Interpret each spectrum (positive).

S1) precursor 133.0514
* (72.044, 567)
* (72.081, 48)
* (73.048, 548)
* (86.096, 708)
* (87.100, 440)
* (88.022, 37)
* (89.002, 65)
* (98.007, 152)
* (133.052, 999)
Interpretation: Small ions: 72.081 C4H10N+, 72.044 C3H6NO+. No confident formula. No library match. RT 246 s.

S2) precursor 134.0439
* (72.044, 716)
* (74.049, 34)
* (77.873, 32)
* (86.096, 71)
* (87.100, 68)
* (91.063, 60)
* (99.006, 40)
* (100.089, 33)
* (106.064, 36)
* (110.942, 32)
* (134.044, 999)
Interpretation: Small ions: 72.044 C3H6NO+. No confident formula. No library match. RT 247 s.

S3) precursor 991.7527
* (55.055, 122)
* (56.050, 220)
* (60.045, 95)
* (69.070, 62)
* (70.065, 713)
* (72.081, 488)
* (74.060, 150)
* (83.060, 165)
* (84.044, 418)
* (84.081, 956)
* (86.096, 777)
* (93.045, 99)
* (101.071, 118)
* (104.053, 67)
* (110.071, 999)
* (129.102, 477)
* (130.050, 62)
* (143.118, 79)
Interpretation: Small ions: 143.118 C7H15N2O+, 130.050 C5H8NO3+, 110.071 C5H8N3+, 101.071 C4H9N2O+, 93.045 C5H5N2+, 86.096 C5H12N+, 84.081 C5H10N+, 84.044 C4H6NO+, 83.060 C4H7N2+, 74.060 C3H8NO+, 72.081 C4H10N+, 70.065 C4H8N+, 69.070 C5H9+, 60.045 C2H6NO+, 56.050 C3H6N+, 55.055 C4H7+. Possible markers: 110.071 (histidine immonium), 86.096 (leucine or isoleucine immonium), 84.081 (lysine or pipecolate immonium). No confident formula. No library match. RT 247 s.

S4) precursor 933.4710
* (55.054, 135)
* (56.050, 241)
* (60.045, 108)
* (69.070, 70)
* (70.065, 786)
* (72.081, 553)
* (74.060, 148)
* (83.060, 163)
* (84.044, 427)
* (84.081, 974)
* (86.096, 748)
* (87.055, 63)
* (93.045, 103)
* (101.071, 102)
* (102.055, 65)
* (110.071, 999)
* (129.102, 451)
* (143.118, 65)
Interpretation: Small ions: 143.118 C7H15N2O+, 110.071 C5H8N3+, 102.055 C4H8NO2+, 101.071 C4H9N2O+, 93.045 C5H5N2+, 87.055 C3H7N2O+, 86.096 C5H12N+, 84.081 C5H10N+, 84.044 C4H6NO+, 83.060 C4H7N2+, 74.060 C3H8NO+, 72.081 C4H10N+, 70.065 C4H8N+, 69.070 C5H9+, 60.045 C2H6NO+, 56.050 C3H6N+, 55.054 C4H7+. Possible markers: 110.071 (histidine immonium), 86.096 (leucine or isoleucine immonium), 84.081 (lysine or pipecolate immonium). No confident formula. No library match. RT 247 s.

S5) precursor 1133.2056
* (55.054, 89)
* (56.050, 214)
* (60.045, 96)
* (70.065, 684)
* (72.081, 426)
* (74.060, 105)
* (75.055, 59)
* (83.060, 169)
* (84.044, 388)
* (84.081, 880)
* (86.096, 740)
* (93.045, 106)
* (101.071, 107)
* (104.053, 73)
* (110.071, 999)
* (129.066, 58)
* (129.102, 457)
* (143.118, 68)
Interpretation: Small ions: 143.118 C7H15N2O+, 129.066 C5H9N2O2+, 110.071 C5H8N3+, 101.071 C4H9N2O+, 93.045 C5H5N2+, 86.096 C5H12N+, 84.081 C5H10N+, 84.044 C4H6NO+, 83.060 C4H7N2+, 75.055 C2H7N2O+, 74.060 C3H8NO+, 72.081 C4H10N+, 70.065 C4H8N+, 60.045 C2H6NO+, 56.050 C3H6N+, 55.054 C4H7+. Possible markers: 110.071 (histidine immonium), 86.096 (leucine or isoleucine immonium), 84.081 (lysine or pipecolate immonium). No confident formula. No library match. RT 248 s.

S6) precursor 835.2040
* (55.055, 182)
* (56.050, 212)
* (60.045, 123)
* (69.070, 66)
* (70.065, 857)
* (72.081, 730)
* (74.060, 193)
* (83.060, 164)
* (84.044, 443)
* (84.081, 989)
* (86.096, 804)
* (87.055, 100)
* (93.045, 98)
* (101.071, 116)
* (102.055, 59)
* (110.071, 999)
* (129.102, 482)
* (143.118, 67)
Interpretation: Small ions: 143.118 C7H15N2O+, 110.071 C5H8N3+, 102.055 C4H8NO2+, 101.071 C4H9N2O+, 93.045 C5H5N2+, 87.055 C3H7N2O+, 86.096 C5H12N+, 84.081 C5H10N+, 84.044 C4H6NO+, 83.060 C4H7N2+, 74.060 C3H8NO+, 72.081 C4H10N+, 70.065 C4H8N+, 69.070 C5H9+, 60.045 C2H6NO+, 56.050 C3H6N+, 55.055 C4H7+. Possible markers: 110.071 (histidine immonium), 86.096 (leucine or isoleucine immonium), 84.081 (lysine or pipecolate immonium). No confident formula. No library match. RT 248 s.

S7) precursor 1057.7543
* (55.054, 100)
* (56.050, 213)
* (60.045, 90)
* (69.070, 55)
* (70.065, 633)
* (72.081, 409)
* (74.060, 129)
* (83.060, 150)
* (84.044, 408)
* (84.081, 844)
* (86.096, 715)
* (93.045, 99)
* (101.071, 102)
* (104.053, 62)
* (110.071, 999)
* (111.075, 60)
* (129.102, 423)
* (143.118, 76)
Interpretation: Small ions: 143.118 C7H15N2O+, 110.071 C5H8N3+, 101.071 C4H9N2O+, 93.045 C5H5N2+, 86.096 C5H12N+, 84.081 C5H10N+, 84.044 C4H6NO+, 83.060 C4H7N2+, 74.060 C3H8NO+, 72.081 C4H10N+, 70.065 C4H8N+, 69.070 C5H9+, 60.045 C2H6NO+, 56.050 C3H6N+, 55.054 C4H7+. Possible markers: 110.071 (histidine immonium), 86.096 (leucine or isoleucine immonium), 84.081 (lysine or pipecolate immonium). No confident formula. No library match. RT 248 s.

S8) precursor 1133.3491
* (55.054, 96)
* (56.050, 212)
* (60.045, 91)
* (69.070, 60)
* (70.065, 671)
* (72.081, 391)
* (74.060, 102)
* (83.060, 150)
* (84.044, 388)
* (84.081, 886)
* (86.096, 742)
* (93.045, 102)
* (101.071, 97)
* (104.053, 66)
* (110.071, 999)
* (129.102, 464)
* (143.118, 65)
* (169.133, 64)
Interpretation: Small ions: 169.133 C9H17N2O+, 143.118 C7H15N2O+, 110.071 C5H8N3+, 101.071 C4H9N2O+, 93.045 C5H5N2+, 86.096 C5H12N+, 84.081 C5H10N+, 84.044 C4H6NO+, 83.060 C4H7N2+, 74.060 C3H8NO+, 72.081 C4H10N+, 70.065 C4H8N+, 69.070 C5H9+, 60.045 C2H6NO+, 56.050 C3H6N+, 55.054 C4H7+. Possible markers: 110.071 (histidine immonium), 86.096 (leucine or isoleucine immonium), 84.081 (lysine or pipecolate immonium). No confident formula. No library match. RT 248 s.

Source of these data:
Sample origin: Mus musculus
Mass spectrometer: Q Exactive
Material: liver
Extract: 70% methanol
Study: BAAT knockout mouse metabolome
